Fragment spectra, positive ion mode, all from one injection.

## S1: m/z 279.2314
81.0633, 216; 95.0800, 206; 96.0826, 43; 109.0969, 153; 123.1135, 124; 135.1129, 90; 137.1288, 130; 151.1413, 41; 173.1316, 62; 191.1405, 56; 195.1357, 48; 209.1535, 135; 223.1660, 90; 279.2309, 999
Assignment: Ion formula C18H31O2+; adduct and structure open. Elutes at 4.4 min.

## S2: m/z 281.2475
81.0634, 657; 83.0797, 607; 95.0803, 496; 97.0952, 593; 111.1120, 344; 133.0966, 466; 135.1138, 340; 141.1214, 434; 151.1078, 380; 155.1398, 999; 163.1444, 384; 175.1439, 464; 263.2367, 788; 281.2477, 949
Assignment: Ion formula C18H33O2+; adduct and structure open. Much of the strong signal is not assigned to this ion. Elutes at 4.2 min.

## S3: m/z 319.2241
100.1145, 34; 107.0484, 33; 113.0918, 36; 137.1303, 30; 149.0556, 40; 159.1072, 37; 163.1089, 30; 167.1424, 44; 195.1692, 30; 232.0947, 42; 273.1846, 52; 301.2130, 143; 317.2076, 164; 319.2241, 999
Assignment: Tentative composition C20H31O3+. This scan alone may not settle the call. Elutes at 4.4 min.

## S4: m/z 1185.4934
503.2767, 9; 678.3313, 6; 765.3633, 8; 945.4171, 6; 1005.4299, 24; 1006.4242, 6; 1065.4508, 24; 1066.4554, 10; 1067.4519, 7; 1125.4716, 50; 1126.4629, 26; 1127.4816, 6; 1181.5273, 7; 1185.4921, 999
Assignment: Neutral losses: C2H4O2 to 1125.4716, C6H12O6 to 1005.4299. Elutes at 4.2 min.

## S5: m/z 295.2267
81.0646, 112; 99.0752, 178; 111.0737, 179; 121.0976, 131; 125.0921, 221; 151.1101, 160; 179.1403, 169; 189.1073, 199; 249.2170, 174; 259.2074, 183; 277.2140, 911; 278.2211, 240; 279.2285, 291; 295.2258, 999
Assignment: Ion formula C18H31O3+; adduct and structure open. Elutes at 4.1 min.

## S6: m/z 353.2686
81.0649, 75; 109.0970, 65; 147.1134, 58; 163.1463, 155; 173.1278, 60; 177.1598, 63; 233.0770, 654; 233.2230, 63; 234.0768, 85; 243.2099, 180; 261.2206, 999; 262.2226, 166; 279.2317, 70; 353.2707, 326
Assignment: Tentatively the lipid MG 18:3 (C21H36O4, [M+H]+). Confidence 0.70. Elutes at 4.2 min.
Annotated peaks: 163.1463 C12H19+; 233.2230 C17H29+; 243.2099 C18H27+; 261.2206 C18H29O+ (loss of C3H8O3); 279.2317 C18H31O2+ (loss of C3H6O2); 353.2707 precursor

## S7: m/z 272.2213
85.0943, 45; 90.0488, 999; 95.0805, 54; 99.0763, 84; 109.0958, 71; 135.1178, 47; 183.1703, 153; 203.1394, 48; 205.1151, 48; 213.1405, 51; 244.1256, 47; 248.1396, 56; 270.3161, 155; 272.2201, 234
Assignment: Ion formula C15H30NO3+; adduct and structure open. This scan alone may not settle the call. Much of the strong signal is not assigned to this ion. Elutes at 4.4 min.

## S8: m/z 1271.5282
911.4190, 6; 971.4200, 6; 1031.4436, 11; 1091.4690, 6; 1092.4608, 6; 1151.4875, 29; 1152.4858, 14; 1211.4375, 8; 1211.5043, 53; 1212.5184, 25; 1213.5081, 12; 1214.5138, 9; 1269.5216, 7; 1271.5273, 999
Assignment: Neutral losses: C2H4O2 to 1211.5043, C6H12O6 to 1091.4690. Elutes at 4.3 min.

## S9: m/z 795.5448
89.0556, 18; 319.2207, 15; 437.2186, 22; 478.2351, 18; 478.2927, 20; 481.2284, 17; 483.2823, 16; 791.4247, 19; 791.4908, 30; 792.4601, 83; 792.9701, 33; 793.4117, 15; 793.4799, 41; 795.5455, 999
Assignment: Tentative composition C39H80NaO14+. This ion alone may not settle the call. Elutes at 4.4 min.

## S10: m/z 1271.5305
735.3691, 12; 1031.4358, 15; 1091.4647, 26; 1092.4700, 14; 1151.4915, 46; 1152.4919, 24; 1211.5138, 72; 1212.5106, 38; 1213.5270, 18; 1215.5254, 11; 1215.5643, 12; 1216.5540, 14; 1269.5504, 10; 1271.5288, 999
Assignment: Neutral losses: C2H4O2 to 1211.5138, C6H12O6 to 1091.4647. Elutes at 4.3 min.

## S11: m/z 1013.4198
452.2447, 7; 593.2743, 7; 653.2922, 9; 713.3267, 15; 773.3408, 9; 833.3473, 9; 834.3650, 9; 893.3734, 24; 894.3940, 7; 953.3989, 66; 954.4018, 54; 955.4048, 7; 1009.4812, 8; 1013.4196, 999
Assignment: Tentative composition C46H70NaO23+. This scan alone may not settle the call. Confidence 0.72. Elutes at 4.1 min.
Annotated peaks: 833.3473 C40H58NaO17+; 1013.4196 precursor

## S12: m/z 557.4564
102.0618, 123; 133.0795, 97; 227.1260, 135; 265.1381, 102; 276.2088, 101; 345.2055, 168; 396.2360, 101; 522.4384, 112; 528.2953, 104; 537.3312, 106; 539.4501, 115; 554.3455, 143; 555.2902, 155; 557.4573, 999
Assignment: Tentative composition C36H61O4+. This scan alone may not settle the call. Elutes at 4.5 min.

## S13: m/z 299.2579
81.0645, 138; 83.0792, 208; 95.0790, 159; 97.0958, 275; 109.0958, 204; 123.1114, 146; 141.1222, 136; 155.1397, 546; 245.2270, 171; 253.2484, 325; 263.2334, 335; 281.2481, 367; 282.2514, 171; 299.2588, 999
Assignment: Ion formula C18H35O3+; adduct and structure open. This scan alone may not settle the call. Elutes at 4.2 min.

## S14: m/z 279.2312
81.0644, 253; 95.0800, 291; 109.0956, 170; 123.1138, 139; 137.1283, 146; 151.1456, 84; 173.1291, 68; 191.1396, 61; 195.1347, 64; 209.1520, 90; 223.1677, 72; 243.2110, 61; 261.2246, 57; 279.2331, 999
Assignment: Ion formula C18H31O2+; adduct and structure open. This scan alone may not settle the call. Much of the strong signal is not assigned to this ion. Elutes at 4.4 min.

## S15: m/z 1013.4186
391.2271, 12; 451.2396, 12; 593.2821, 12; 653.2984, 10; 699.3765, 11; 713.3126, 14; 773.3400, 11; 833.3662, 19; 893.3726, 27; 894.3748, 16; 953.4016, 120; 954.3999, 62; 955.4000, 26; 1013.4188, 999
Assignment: Tentative composition C46H70NaO23+. This scan alone may not settle the call. Confidence 0.72. Elutes at 4.1 min.
Annotated peaks: 593.2821 C27H45O14+; 955.4000 C44H68NaO21+ (loss of C2H2O2); 1013.4188 precursor

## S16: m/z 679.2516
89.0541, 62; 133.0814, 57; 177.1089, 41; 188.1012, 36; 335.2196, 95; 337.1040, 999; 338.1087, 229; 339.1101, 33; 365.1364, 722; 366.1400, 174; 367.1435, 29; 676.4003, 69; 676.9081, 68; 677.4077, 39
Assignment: Tentative composition C38H40NaO10+. This ion alone may not settle the call. Confidence 0.63. Elutes at 4.5 min.

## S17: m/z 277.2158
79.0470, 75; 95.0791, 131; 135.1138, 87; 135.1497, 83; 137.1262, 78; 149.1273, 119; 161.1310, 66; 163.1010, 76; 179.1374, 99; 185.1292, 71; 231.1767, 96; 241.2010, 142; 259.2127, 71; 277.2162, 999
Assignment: Ion formula C18H29O2+; adduct and structure open. This scan alone may not settle the call. Elutes at 4.1 min.

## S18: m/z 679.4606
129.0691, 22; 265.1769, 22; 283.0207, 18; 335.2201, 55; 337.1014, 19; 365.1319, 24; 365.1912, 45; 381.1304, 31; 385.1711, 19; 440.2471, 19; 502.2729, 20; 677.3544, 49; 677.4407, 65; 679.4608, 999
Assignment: Tentative composition C33H68NaO12+. This ion alone may not settle the call. Elutes at 4.1 min.

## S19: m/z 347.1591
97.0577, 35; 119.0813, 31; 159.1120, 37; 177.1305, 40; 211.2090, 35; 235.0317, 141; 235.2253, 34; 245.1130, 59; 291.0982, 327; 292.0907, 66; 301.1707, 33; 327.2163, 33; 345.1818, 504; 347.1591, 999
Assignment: Tentative composition C14H29NaO6P+. This scan alone may not settle the call. Elutes at 4.4 min.

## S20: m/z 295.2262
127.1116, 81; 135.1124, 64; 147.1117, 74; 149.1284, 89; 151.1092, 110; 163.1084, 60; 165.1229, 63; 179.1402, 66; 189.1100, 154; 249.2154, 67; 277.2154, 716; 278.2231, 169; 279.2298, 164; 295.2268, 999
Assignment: Ion formula C18H31O3+; adduct and structure open. Confidence 0.99. Elutes at 4.1 min.
Annotated peaks: 127.1116 C8H15O+; 277.2154 C18H29O2+ (loss of H2O); 295.2268 precursor

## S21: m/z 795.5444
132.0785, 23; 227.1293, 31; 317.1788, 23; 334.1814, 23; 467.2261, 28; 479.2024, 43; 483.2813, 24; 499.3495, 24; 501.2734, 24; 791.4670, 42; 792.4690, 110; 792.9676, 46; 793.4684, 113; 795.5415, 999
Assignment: Ion formula C39H80NaO14+; adduct and structure open. This ion alone may not settle the call. Elutes at 4.4 min.

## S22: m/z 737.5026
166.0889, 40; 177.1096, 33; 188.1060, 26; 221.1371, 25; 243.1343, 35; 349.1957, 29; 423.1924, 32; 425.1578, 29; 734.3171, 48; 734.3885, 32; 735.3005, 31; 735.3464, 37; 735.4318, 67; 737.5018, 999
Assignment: Ion formula C36H74NaO13+; adduct and structure open. This ion alone may not settle the call. Elutes at 4.3 min.

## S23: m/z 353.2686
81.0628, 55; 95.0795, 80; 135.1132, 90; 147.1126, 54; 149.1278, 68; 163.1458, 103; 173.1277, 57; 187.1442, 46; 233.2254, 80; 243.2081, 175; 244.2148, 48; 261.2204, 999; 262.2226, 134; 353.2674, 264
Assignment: Ion C21H37O4+, likely [M+H]+ of C21H36O4; structure open. This scan alone may not settle the call. Confidence 0.84. Elutes at 4.2 min.
Annotated peaks: 163.1458 C12H19+; 233.2254 C17H29+; 243.2081 C18H27+; 261.2204 C18H29O+ (loss of C3H8O3); 353.2674 precursor

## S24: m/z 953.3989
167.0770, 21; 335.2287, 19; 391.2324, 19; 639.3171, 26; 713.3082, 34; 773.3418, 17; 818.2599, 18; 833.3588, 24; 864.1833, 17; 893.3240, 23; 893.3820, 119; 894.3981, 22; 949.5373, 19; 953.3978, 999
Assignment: Tentative composition C44H66NaO21+. This scan alone may not settle the call. Confidence 0.79. Elutes at 4.1 min.

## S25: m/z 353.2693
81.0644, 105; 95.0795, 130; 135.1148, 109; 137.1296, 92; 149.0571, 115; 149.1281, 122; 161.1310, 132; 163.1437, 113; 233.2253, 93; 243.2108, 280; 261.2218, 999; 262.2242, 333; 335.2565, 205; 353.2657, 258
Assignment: Ion C21H37O4+, likely [M+H]+ of C21H36O4; structure open. This scan alone may not settle the call. Confidence 0.77. Elutes at 4.2 min.
Annotated peaks: 135.1148 C10H15+; 161.1310 C12H17+; 233.2253 C17H29+; 243.2108 C18H27+; 261.2218 C18H29O+ (loss of C3H8O3); 335.2565 C21H35O3+ (loss of H2O); 353.2657 precursor

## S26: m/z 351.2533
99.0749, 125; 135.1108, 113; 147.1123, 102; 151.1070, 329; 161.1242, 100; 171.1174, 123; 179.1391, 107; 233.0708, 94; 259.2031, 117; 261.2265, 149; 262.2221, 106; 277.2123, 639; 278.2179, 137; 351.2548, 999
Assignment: Tentative composition C21H35O4+. Elutes at 4.3 min.

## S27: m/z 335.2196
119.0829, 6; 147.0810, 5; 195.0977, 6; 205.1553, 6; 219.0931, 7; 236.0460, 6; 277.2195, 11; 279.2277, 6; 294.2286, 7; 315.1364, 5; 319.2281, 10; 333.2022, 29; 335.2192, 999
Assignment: Tentative composition C18H32NaO4+. This scan alone may not settle the call. Elutes at 4.1 min.

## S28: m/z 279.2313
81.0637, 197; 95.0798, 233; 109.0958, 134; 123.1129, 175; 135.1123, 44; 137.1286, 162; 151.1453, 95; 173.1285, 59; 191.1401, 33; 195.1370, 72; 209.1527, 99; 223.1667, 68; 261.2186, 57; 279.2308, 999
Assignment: Ion formula C18H31O2+; adduct and structure open. Elutes at 4.4 min.

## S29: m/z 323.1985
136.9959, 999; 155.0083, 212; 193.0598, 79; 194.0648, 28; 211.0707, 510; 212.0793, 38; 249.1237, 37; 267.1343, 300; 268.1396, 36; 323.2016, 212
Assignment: Ion formula C15H32O5P+; adduct and structure open. Likely class: Organic phosphonic acids and derivatives. Confidence 0.92. Elutes at 4.4 min.
Annotated peaks: 155.0083 C3H8O5P+; 193.0598 C7H14O4P+; 211.0707 C7H16O5P+; 267.1343 C11H24O5P+ (loss of C4H8)

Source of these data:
Organism or sample type: Homo sapiens
Instrument: maXis
Study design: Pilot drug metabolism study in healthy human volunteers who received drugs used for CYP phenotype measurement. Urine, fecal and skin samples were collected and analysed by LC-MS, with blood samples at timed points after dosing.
Material: skin
Clinical group: healthy
Project: DrugMetabolism
